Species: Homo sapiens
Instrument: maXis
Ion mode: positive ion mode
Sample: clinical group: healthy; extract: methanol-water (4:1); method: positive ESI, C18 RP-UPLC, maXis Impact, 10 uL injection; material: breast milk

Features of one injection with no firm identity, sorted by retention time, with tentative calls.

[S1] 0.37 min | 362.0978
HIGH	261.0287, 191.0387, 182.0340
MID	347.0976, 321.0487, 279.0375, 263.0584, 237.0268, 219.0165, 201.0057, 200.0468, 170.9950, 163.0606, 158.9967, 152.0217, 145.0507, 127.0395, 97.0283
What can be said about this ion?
Precursor loses C6H12O6 to 182.0340. Small ions: 127.0395 C6H7O3+. No confident formula. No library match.

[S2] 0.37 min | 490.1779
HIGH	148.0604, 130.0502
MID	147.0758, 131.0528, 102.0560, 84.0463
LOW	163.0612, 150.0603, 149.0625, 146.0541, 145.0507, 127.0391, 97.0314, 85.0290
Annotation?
Probably not a sample metabolite as such: magnesium adduct ion, MgC17H30N4O11+. (p = 0.56)

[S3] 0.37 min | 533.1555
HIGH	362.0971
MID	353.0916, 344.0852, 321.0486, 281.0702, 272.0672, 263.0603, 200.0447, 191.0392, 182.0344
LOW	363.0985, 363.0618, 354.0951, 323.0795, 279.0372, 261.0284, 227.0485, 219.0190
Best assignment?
Precursor loses C6H12O6 to 353.0916. Candidate ion formulas, none certain: C20H29N4O11S+ (100% of fragment height). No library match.

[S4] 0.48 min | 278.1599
HIGH	214.1445 [C11H20NO3+]
MID	242.1369, 196.1392, 145.0736, 140.1055, 128.1078 [C7H14NO+]
LOW	260.1457, 243.1475, 232.1588, 221.0193, 215.1478, 197.1352, 178.1227 [C11H16NO+], 144.1000, 140.0708 [C7H10NO2+], 98.0982, 98.0580, 87.0331
Annotation?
The ion is C12H24NO6+. A better scan would help confirm this. (p = 0.94)

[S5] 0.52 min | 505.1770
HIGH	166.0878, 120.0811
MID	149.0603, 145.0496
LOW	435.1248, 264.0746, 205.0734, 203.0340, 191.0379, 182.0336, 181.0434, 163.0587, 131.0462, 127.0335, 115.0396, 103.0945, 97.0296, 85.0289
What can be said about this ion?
Small ions: 120.0811 C8H10N+, 85.0289 C4H5O2+. Commonly read as 120.0811 (phenylalanine immonium), though other structures fit. No confident formula. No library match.

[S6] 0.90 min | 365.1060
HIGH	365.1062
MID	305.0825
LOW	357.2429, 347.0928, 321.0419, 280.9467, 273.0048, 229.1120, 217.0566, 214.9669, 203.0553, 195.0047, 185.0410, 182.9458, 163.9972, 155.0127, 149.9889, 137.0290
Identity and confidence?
Likely formula C12H22O11 ([M+Na]+, ion C12H22NaO11+).

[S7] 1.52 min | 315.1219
HIGH	149.0587 [C9H9O2+ (*CCOC(=O)c1ccccc1)]
MID	216.1191, 150.0646, 105.0331 [C7H5O+ benzoyl]
LOW	290.9676, 260.1634, 260.0379, 241.9302, 241.0401, 217.1422, 177.0093, 176.9805, 159.0657 [C7H11O4+], 153.0098, 149.1284, 144.0673, 115.0393 [C5H7O3+], 106.0350
What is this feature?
[M+H]+ of C18H18O5, probably Diethylene glycol dibenzoate, O=C(OCCOCCOC(=O)c1ccccc1)c1ccccc1. A better scan would help confirm this. (p = 0.85).
Possible structures for C18H18O5 [M+H]+ (probability): 0.85 Diethylene glycol dibenzoate, O=C(OCCOCCOC(=O)c1ccccc1)c1ccccc1; 0.15 none of these

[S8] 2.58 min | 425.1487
HIGH	425.1479 [C18H25N4O6S+ (precursor)], 204.0448, 156.0113 [C6H6NO2S+]
MID	371.0667, 302.0697 [C12H16NO6S+], 270.0924, 238.1051 [C10H14N4O3+•], 205.0465, 186.0354 [C8H10O3S+•], 157.0176, 147.0689 [C4H11N4S+], 124.0870 [C6H10N3+], 124.0386 [C6H6NO2+], 108.0446 [C6H6NO+], 92.0491 [C6H6N+]
LOW	279.0893 [C11H19O6S+], 129.0538 [C6H9O3+], 122.0606 [C7H8NO+]
What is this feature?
Ion formula probably C18H25N4O6S+. (p = 0.72).
Possible structures for C18H24N4O6S [M+H]+ (probability): 0.15 Cc1cc(C)nc(NS(=O)(=O)c2ccc(NC3OC(C)C(O)C(O)C3O)cc2)n1 (in silico); 0.85 none of these

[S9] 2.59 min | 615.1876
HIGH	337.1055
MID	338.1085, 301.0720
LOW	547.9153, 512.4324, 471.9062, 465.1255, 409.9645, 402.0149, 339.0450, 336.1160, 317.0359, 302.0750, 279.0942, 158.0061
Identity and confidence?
Candidate ion formulas, none certain: C22H35N2O18+ (77% of fragment height). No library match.

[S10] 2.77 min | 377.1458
HIGH	243.0873
MID	377.1462 [C17H21N4O6+ (precursor)], 359.1357 [C17H19N4O5+], 244.0901, 226.0619 [C12H8N3O2+], 216.0781 [C13H12O3+•], 198.0649, 172.0848
LOW	341.2360, 321.0081, 288.1534, 283.1531, 276.9505, 272.1461, 231.9971, 228.1130 [C13H14N3O+], 174.9358, 173.0923 [C7H13N2O3+]
What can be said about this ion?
Tentatively Riboflavin, Cc1cc2nc3c(=O)[nH]c(=O)nc-3n(CC(O)C(O)C(O)CO)c2cc1C (C17H20N4O6, [M+H]+). Class: Pteridines and derivatives. (p = 0.58).
Possible structures for C17H20N4O6 [M+H]+ (probability): 0.58 Riboflavin, Cc1cc2nc3c(=O)[nH]c(=O)nc-3n(CC(O)C(O)C(O)CO)c2cc1C; 0.08 Cc1ccc2c(nc3c(=O)[nH]c(=O)nc-3n2CC(O)C(O)C(O)CO)c1C; 0.05 Cc1cc2nc3c(=O)n(O)c(=O)nc-3n(CC(O)C(O)CCO)c2cc1C (in silico); 0.29 none of these

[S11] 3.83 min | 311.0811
HIGH	156.0776 [C6H10N3O2+ (*Nc1cc(OC)nc(OC)n1)]
MID	311.0803 [C12H15N4O4S+ (precursor)], 245.1027 [C12H13N4O2+], 218.0265 [C11H8NO2S+], 157.0801, 156.0108 [C6H6NO2S+ (*S(=O)(=O)c1ccc(N)cc1)], 154.0603 [C6H8N3O2+ (*Nc1cc(OC)nc(OC)n1)], 108.0448 [C6H6NO+]
LOW	242.9609, 230.0782, 173.0615, 157.0495, 155.0759, 141.0534, 127.0489, 112.0516, 109.0475, 92.0489 [C6H6N+ (*c1ccc(N)cc1)]
Which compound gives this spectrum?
[M+H]+ of C12H14N4O4S, probably Sulfadimethoxine, COc1cc(NS(=O)(=O)c2ccc(N)cc2)nc(OC)n1. (p = 0.77).
Possible structures for C12H14N4O4S [M+H]+ (probability): 0.77 Sulfadimethoxine, COc1cc(NS(=O)(=O)c2ccc(N)cc2)nc(OC)n1; 0.09 sulphamoprine, COc1cc(OC)nc(NS(=O)(=O)c2ccc(N)cc2)n1; 0.05 Sulfadoxine, COc1ncnc(NS(=O)(=O)c2ccc(N)cc2)c1OC; 0.09 none of these

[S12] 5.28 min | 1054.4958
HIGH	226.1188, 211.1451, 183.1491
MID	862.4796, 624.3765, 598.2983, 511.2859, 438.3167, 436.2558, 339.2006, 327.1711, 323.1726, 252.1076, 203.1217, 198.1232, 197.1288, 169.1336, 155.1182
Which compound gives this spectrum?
Small ions: 169.1336 C9H17N2O+, 155.1182 C8H15N2O+. No confident formula. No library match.

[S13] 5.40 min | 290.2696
HIGH	242.2466 [C15H32NO+]
MID	290.2669 [C16H36NO3+ (precursor)], 243.2507
LOW	273.1429, 268.9705, 242.2805, 227.1257, 215.0672, 202.9143, 198.0133, 176.9960, 168.9781, 166.0290, 154.9338, 118.0874, 115.9545, 88.9531, 84.9619
What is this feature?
Ion formula probably C16H36NO3+. A better scan would help confirm this. (p = 0.88)

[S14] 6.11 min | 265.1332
HIGH	265.1325 [C17H17N2O+ (precursor)], 247.1222 [C17H15N2+]
MID	248.1253, 229.1111, 211.1017
LOW	256.0855, 247.3060, 230.1160, 227.0542, 218.0064, 203.0573, 174.9252, 173.0134, 149.0103, 146.9993, 123.0176, 110.9765, 107.0893
Which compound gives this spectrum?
Ion formula probably C17H17N2O+. A better scan would help confirm this. (p = 0.78)

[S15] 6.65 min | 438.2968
HIGH	266.2830 [C18H36N+]
MID	364.2532, 284.2936 [C18H38NO+]
LOW	420.2834, 420.1839, 418.0446, 365.2561, 321.9024, 307.9358, 307.1376, 285.3037, 284.3325 [C19H42N+], 267.2852, 241.9982, 201.0317 [C8H10O4P+], 198.0066, 139.0572, 98.9875
Best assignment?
Tentatively the lipid LPE O-16:1 (C21H44NO6P, [M+H]+). (p = 0.63)

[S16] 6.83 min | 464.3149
HIGH	292.3013 [C20H38N+]
MID	310.3192, 293.3067, 155.0093
LOW	461.4138, 386.8775, 385.2968, 383.1039, 379.9015, 366.0183, 222.0549, 200.9318, 177.0569, 165.9226, 128.9637, 124.0143, 109.0989, 107.0844
What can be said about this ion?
Likely formula C23H46NO6P ([M+H]+, ion C23H47NO6P+). A better scan would help confirm this. (p = 0.71)

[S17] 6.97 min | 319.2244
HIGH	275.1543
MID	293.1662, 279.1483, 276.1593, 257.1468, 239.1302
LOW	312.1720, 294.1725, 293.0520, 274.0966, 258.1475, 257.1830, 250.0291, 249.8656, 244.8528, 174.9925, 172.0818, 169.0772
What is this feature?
Ion formula probably C18H32NaO3+. Another ion of the same compound would help confirm this. Much of the strong signal is not assigned to this ion.

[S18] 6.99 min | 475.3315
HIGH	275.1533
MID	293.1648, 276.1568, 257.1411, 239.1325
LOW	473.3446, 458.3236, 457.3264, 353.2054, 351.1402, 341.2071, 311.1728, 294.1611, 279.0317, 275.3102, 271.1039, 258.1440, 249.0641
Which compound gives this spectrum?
Candidate ion formulas, none certain: C31H43N2O2+ (42% of fragment height). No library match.

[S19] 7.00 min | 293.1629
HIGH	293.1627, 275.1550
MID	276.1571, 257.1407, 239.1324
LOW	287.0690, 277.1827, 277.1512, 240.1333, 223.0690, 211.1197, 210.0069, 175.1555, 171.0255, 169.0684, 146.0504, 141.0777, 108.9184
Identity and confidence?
Precursor loses 2 H2O to 257.1407, 3 H2O to 239.1324. No confident formula. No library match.

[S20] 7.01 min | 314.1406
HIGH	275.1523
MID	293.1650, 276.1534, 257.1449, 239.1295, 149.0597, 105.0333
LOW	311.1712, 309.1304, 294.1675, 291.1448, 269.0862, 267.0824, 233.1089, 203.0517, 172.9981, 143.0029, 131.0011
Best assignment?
Ion formula probably C18H20NO4+. A better scan would help confirm this. Much of the strong signal is not assigned to this ion.

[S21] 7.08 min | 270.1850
HIGH	214.1597 [C15H20N+]
MID	215.1613, 186.1306, 184.1093, 173.1149, 172.1117 [C12H14N+], 156.0806 [C11H10N+], 144.0789
LOW	270.1869 [C18H24NO+ (precursor)], 215.0950, 200.1434 [C14H18N+], 198.1283 [C14H16N+], 185.1133, 181.0572, 177.0509, 152.0280, 106.0684, 93.0697 [C7H9+]
Best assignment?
Likely formula C18H23NO ([M+H]+, ion C18H24NO+). A better scan would help confirm this. (p = 0.71)

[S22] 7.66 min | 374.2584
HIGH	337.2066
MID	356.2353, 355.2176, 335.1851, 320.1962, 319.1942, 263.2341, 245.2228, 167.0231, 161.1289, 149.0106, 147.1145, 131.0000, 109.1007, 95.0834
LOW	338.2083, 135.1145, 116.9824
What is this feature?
Small ions: 109.1007 C8H13+. No confident formula. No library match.

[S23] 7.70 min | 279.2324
HIGH	109.1017 [C8H13+], 95.0857 [C7H11+]
MID	223.1690 [C14H23O2+], 145.1034, 135.1170 [C10H15+], 133.1046, 131.0835, 121.0983, 119.0869, 117.0712, 107.0839, 93.0726, 81.0701 [C6H9+]
LOW	173.1290, 147.1148, 123.1149, 105.0668, 95.1146
Which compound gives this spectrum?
The ion is C18H31O2+. A better scan would help confirm this. (p = 0.98)

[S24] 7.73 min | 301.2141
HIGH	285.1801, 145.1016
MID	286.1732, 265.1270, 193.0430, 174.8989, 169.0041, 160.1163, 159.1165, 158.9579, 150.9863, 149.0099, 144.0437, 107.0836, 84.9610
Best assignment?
Ion formula probably C18H30NaO2+. A better scan would help confirm this. Much of the strong signal is not assigned to this ion.

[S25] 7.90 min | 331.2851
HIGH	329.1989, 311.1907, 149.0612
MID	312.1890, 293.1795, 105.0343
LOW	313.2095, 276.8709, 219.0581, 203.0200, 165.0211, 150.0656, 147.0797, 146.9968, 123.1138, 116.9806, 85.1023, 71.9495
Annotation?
The ion is C19H39O4+. A better scan would help confirm this. Much of the strong signal is not assigned to this ion.
